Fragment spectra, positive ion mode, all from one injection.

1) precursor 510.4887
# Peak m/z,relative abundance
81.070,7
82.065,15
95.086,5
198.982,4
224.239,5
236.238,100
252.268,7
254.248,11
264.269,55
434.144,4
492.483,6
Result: Tentatively the lipid Cer 32:1;O2 (C32H63NO3, [M+H]+). Estimated probability 0.57. It comes off at 13.7 min.
Peak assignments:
- 81.070 = C6H9+
- 82.065 = C5H8N+
- 95.086 = C7H11+
- 236.238 = C16H30N+
- 254.248 = C16H32NO+
- 264.269 = C18H34N+

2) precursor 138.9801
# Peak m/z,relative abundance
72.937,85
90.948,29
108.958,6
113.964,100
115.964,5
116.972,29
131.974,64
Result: Likely inorganic or metal-containing ion. Estimated probability 0.80. It comes off at 16.9 min.

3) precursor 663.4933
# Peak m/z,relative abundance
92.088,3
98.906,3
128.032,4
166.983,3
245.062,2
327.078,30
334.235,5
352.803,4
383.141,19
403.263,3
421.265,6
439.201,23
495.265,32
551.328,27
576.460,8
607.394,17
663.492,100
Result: Ion formula C36H68N2NaO7+; adduct and structure open. Another ion of the same compound would help confirm this. It comes off at 13.4 min.

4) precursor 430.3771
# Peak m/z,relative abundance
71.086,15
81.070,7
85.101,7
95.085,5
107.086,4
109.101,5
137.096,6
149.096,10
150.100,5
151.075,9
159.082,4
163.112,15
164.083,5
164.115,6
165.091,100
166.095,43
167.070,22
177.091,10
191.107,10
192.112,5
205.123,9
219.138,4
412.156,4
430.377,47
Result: Best ion formula, uncertain: C29H49O2+. What was isolated is the M+1 isotope of that ion. Estimated probability 0.81. It comes off at 13.5 min.

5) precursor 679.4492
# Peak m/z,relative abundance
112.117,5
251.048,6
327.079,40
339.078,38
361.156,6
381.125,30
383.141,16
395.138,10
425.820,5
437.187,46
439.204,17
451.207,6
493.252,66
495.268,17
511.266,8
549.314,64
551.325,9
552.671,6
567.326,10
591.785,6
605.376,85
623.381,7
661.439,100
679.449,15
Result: Precursor loses H2O to 661.439. Formula candidates: C32H63N4O11+ (score 0.13, explains 80%). It comes off at 13.5 min.

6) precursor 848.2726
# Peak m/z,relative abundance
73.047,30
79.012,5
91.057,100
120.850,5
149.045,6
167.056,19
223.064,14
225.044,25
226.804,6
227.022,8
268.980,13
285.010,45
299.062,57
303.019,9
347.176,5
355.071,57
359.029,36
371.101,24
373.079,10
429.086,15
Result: Likely siloxane background ion. Estimated probability 0.95. It comes off at 16.1 min.

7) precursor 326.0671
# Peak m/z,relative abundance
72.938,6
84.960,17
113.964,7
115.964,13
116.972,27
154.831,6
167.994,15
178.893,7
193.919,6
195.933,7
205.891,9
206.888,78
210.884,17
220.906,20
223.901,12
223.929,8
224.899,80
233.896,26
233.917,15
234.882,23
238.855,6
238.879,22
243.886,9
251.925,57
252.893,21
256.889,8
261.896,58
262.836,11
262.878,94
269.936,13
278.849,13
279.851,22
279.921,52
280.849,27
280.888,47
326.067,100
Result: Likely inorganic or metal-containing ion. Estimated probability 0.80. It comes off at 16.8 min.

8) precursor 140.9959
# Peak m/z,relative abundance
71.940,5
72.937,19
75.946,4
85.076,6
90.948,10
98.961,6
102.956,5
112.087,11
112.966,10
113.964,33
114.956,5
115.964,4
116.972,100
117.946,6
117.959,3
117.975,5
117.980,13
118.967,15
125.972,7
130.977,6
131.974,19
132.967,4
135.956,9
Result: Likely inorganic or metal-containing ion. Estimated probability 0.80. It comes off at 17.0 min.

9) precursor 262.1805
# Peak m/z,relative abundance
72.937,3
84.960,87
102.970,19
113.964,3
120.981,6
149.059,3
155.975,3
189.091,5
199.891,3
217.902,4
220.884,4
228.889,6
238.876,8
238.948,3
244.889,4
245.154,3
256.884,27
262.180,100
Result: Best ion formula, uncertain: C16H24NO2+. The call may need more than this one scan. Much of the strong signal is not assigned to this ion. It comes off at 16.8 min.

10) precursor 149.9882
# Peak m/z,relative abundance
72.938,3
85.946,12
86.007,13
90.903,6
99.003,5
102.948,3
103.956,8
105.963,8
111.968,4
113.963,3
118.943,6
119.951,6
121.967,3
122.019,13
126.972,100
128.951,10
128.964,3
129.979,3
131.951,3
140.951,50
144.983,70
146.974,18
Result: Likely inorganic or metal-containing ion. Estimated probability 0.80. It comes off at 16.9 min.

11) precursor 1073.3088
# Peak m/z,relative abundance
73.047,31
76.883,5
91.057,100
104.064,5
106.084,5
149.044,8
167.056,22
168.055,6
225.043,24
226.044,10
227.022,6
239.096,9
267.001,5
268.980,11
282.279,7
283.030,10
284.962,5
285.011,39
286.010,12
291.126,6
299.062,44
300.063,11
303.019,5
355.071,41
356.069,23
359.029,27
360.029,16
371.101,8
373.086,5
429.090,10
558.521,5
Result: Likely siloxane background ion. Estimated probability 0.95. It comes off at 16.3 min.

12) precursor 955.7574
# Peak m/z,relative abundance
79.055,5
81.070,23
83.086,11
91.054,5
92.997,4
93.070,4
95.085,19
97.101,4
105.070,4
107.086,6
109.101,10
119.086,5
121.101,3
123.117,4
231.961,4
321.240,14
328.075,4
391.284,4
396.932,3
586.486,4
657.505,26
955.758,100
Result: Best ion formula, uncertain: C57H104NaO9+. It comes off at 15.4 min.
Peak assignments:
- 79.055 = C6H7+
- 81.070 = C6H9+
- 83.086 = C6H11+
- 91.054 = C7H7+
- 93.070 = C7H9+
- 95.085 = C7H11+
- 97.101 = C7H13+
- 105.070 = C8H9+
- 107.086 = C8H11+
- 109.101 = C8H13+
- 119.086 = C9H11+
- 121.101 = C9H13+
- 123.117 = C9H15+
- 321.240 = C18H34NaO3+
- 328.075 = C12H17NaO9+•
- 391.284 = C24H39O4+
- 657.505 = C39H70NaO6+
- 955.758 = C57H104NaO9+ (precursor)

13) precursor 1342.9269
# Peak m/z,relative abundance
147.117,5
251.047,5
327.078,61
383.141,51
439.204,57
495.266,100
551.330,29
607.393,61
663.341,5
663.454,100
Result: Ion C84H130NO8P2+, likely [2M+NH4]+ of C42H63O4P; structure open. Another ion of the same compound would help confirm this. Estimated probability 0.76. It comes off at 15.0 min.
Peak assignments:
- 147.117 = C11H15+
- 251.047 = C12H12O4P+
- 327.078 = C18H16O4P+
- 383.141 = C22H24O4P+
- 495.266 = C30H40O4P+

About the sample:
Listed for the study as a whole: Homo sapiens, Solanum lycopersicum
Mass spectrometer: Q Exactive
Preparation in this study: Extraction in 70/30 MeOH/water, Oasis HLB SPE, resuspended with amitriptyline internal standard. UHPLC Kinetex C18 or C18 polar column, water/acetonitrile with formic acid, Q Exactive positive mode, data-dependent MS2.
Study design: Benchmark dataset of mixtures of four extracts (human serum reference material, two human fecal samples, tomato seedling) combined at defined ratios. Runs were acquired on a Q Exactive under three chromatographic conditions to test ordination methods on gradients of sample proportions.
This injection: extract: 70/30 methanol/water, SPE; material: mixture of extracts; group: mixture percent fecal 1_fecal 2_tomato_serum: 0_25_0_75; method: C18-RTshift chromatography, positive mode, Q Exactive
Study: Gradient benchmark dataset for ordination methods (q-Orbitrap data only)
